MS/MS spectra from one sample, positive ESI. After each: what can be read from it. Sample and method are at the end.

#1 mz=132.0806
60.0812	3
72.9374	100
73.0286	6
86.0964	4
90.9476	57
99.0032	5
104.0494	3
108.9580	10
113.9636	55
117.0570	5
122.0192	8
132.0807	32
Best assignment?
Best ion formula, uncertain: C9H10N+. Some main peaks are unassigned, so the spectrum may be mixed. RT = 1.2 min

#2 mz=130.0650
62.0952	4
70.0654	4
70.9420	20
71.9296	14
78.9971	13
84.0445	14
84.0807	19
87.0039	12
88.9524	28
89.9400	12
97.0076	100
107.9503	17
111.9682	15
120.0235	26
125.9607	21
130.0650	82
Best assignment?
Best ion formula, uncertain: C9H8N+. Some main peaks are unassigned, so the spectrum may be mixed. RT = 1.2 min

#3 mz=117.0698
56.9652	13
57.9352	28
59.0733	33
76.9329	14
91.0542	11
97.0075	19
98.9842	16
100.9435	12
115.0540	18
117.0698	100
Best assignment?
Best ion formula, uncertain: C9H9+. RT = 1.3 min

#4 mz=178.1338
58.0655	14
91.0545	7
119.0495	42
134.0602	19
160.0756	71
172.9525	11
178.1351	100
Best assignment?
Best ion formula, uncertain: C10H16N3+. A better scan would help confirm this. RT = 1.3 min

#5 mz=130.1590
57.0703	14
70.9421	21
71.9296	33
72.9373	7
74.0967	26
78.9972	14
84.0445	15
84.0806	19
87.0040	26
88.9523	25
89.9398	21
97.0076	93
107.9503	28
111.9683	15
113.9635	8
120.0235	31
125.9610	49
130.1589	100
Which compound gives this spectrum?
Best ion formula, uncertain: C8H20N+. Some main peaks are unassigned, so the spectrum may be mixed. RT = 1.4 min

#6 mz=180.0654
95.0491	4
105.0335	28	C7H5O+ (loss of C2H5NO2)
120.0807	100
121.0646	7	C8H9O+ (loss of CHNO2)
128.1192	3
162.0547	9	C9H8NO2+ (loss of H2O)
174.9853	5
Best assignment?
[M+H]+ of C9H9NO3; best candidate, uncertain: Hippuric acid, O=C(O)CNC(=O)c1ccccc1. (p = 0.68). RT = 1.4 min.
Ranked candidates for C9H9NO3 [M+H]+: Hippuric acid, O=C(O)CNC(=O)c1ccccc1: 0.68 | not listed: 0.32

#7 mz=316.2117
57.0702	5	C4H9+
62.9674	3
84.0807	8	C5H10N+
85.0647	6	C5H9O+
86.0964	5	C5H12N+
100.8893	3
102.0912	5	C5H12NO+
115.0385	5	C5H7O3+
117.0374	3
135.8646	3
136.0498	3
158.9892	3
159.0651	22	C7H11O4+
176.0916	22	C7H14NO4+
184.1699	4	C11H22NO+
200.0706	3
216.1228	86	C10H18NO4+
316.2115	100	precursor
Identity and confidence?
[M+H]+ of C16H29NO5; best candidate, uncertain: COC(=O)CCC(=O)OCCN1C(C)(C)CC(O)CC1(C)C. (p = 0.64). RT = 1.5 min.
Ranked candidates for C16H29NO5 [M+H]+: COC(=O)CCC(=O)OCCN1C(C)(C)CC(O)CC1(C)C: 0.64 | C=C(CC(=O)OC)OOCCN1C(C)(C)CC(O)CC1(C)C: 0.06 | COC(=O)CCC(=O)OCCN1C(C)(C)CCC(O)C1(C)C: 0.03 | not listed: 0.27

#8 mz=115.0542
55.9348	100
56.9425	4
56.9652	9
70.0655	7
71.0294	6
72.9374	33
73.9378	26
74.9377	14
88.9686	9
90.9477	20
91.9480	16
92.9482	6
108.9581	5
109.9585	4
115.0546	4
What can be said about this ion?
Reads as inorganic or metal-containing ion. (p = 0.80). RT = 1.5 min

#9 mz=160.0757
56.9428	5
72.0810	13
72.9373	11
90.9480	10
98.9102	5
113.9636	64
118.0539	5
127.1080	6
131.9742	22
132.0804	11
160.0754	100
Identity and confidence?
The ion is C10H10NO+. RT = 1.7 min

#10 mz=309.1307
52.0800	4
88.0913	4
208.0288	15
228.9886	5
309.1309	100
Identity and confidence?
Best ion formula, uncertain: C14H22NaO6+. This ion alone may not settle the call. RT = 1.8 min

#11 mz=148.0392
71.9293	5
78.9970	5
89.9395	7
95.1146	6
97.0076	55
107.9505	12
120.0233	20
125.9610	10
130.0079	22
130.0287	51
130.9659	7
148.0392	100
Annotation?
Ion C8H6NO2+, likely [M+H]+ of C8H5NO2; structure open. RT = 1.8 min

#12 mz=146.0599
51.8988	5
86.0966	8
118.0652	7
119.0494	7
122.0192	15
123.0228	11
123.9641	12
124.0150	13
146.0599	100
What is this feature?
Best ion formula, uncertain: C9H8NO+. RT = 1.9 min

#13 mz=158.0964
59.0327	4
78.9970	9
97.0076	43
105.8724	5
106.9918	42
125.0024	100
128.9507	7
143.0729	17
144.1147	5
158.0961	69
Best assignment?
The ion is C11H12N+. A better scan would help confirm this. Some main peaks are unassigned, so the spectrum may be mixed. RT = 1.9 min

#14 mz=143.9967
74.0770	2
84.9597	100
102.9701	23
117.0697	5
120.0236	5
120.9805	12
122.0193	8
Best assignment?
Reads as inorganic or metal-containing ion. (p = 0.80). RT = 1.9 min

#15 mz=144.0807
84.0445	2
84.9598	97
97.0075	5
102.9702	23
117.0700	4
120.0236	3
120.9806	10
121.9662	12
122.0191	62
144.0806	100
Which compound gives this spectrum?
Best ion formula, uncertain: C10H10N+. Possibly formed in the source. Some main peaks are unassigned, so the spectrum may be mixed. RT = 1.9 min

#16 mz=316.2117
62.0605	6	C2H8NO+
102.0912	100	C5H12NO+
113.0447	5
123.1168	17	C9H15+
128.1068	6	C7H14NO+
128.1275	5
216.1236	7	C10H18NO4+
217.0602	6
263.0703	11
277.3010	6
281.0800	8
316.2136	38	precursor
What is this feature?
Ion C16H30NO5+, likely [M+H]+ of C16H29NO5; structure open. (p = 0.86). RT = 1.9 min

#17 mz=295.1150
105.0131	2
107.9293	3
116.0707	5	C5H10NO2+
119.0491	5
134.0811	12	C5H12NO3+
136.0617	35	C5H6N5+
136.0756	100	C8H10NO+
153.9684	3
162.0410	29	C6H4N5O+
295.1168	5	precursor
What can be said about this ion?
Ion C11H15N6O4+, likely [M+H]+ of C11H14N6O4; structure open. (p = 0.79). RT = 2.0 min

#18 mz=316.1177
62.0603	5	C2H8NO+
81.0699	5	C6H9+
84.0807	3
102.0913	100	C5H12NO+
115.0390	4	C5H7O3+
123.0436	3
123.1168	20
128.1067	5
184.1700	2
235.0747	3
263.0701	17	C17H11O3+ (loss of 2 H2O + NH3)
271.0969	2
281.0809	5	C17H13O4+ (loss of H2O + NH3)
299.0912	7	C17H15O5+ (loss of NH3)
316.1178	16	precursor
What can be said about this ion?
Best ion formula, uncertain: C17H18NO5+. A better scan would help confirm this. (p = 0.72). RT = 2.0 min

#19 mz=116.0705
56.9427	3
56.9652	22
57.9352	6
70.0654	100	C4H8N+ pyrrolinium (proline/pyrrolidine immonium)
72.9372	12
74.9379	33
90.9479	4
92.9481	14
97.0077	3
98.0961	2
110.9575	3
116.0706	25	precursor
What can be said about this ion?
[M+H]+ of C5H9NO2, probably Proline, O=C(O)C1CCCN1. (p = 0.89). RT = 2.0 min.
Ranked candidates for C5H9NO2 [M+H]+: Proline, O=C(O)C1CCCN1: 0.89 | not listed: 0.11

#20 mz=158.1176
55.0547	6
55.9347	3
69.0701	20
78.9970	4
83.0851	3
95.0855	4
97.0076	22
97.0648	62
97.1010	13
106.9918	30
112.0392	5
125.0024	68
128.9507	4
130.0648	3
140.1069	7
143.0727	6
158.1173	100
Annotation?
The ion is C8H16NO2+. A better scan would help confirm this. RT = 2.0 min

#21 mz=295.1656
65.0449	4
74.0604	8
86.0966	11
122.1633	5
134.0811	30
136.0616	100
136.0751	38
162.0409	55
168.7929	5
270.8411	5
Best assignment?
The ion is C15H23N2O4+. RT = 2.1 min

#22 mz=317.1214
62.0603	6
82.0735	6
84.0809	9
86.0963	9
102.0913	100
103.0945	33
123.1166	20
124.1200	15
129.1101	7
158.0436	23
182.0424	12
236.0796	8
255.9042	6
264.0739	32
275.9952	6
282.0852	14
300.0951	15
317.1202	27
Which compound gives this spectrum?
Mass differences fit NH3 to 300.0951, H2O + NH3 to 282.0852. Fragments with one fitting formula: 123.1166 C9H15+, 102.0913 C5H12NO+, 86.0963 C5H12N+, 84.0809 C5H10N+, 62.0603 C2H8NO+. No formula scored well. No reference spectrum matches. RT = 2.1 min

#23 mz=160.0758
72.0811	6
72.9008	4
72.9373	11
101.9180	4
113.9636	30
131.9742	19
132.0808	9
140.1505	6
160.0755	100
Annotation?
The ion is C10H10NO+. RT = 2.1 min

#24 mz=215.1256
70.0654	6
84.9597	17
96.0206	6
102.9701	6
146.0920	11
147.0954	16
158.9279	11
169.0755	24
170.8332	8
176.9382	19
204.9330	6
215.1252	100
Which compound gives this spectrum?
Reads as inorganic or metal-containing ion. A better scan would help confirm this. (p = 0.78). RT = 2.1 min

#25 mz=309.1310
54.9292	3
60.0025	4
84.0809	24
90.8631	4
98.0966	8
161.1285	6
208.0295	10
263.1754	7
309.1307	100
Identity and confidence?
Fragments with one fitting formula: 161.1285 C7H17N2O2+, 98.0966 C6H12N+, 84.0809 C5H10N+. Commonly read as 84.0809 (lysine or pipecolate immonium), though other structures fit. No formula scored well. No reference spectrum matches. RT = 2.2 min

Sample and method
Source given for the study: environmental samples
Mass spectrometer: Q Exactive
Method: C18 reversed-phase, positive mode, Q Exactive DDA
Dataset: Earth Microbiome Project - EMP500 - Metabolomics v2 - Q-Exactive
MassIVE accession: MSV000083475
